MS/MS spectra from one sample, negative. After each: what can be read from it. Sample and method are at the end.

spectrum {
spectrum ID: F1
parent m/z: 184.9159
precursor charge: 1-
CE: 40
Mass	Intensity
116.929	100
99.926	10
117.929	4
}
Reads as inorganic or metal-containing ion. (p = 0.80). Elutes at 915 s.

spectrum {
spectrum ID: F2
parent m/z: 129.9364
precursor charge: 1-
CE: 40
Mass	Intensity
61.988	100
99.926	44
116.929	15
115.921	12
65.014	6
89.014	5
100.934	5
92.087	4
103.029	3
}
Reads as inorganic or metal-containing ion. (p = 0.80) The spectrum may be mixed. Elutes at 919 s.

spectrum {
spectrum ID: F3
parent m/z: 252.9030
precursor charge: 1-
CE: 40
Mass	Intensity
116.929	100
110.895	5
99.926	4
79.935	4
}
Reads as inorganic or metal-containing ion. A better scan would help confirm this. (p = 0.78). Elutes at 917 s.

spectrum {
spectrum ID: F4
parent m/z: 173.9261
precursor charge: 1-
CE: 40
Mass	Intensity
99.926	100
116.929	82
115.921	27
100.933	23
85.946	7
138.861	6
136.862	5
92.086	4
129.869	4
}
Reads as inorganic or metal-containing ion. (p = 0.80). Elutes at 919 s.

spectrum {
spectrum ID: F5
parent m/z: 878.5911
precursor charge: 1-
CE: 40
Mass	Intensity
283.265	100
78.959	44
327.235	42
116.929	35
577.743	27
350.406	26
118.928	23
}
Best ion formula, uncertain: C49H85NO10P-. Elutes at 920 s.

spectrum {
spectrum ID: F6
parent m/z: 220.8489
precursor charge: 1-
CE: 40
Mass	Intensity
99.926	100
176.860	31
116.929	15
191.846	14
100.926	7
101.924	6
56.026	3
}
Reads as inorganic or metal-containing ion. (p = 0.80). Elutes at 919 s.

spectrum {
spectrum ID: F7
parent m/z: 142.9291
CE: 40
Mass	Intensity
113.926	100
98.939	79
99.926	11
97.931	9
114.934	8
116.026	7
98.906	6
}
Reads as inorganic or metal-containing ion. (p = 0.80). Elutes at 914 s.

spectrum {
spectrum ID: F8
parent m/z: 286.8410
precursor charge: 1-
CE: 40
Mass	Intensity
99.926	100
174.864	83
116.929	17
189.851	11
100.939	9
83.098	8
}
Reads as inorganic or metal-containing ion. (p = 0.80). Elutes at 919 s.

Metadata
Organism: Canis lupus familiaris
Acquired on: Thermo Q Exactive Orbitrap
Study design: Serum metabolomes of diabetic dogs were compared with breed-matched healthy control dogs to test whether they resemble human type 1 diabetes. Untargeted LC-MS was run in positive and negative ion modes.
This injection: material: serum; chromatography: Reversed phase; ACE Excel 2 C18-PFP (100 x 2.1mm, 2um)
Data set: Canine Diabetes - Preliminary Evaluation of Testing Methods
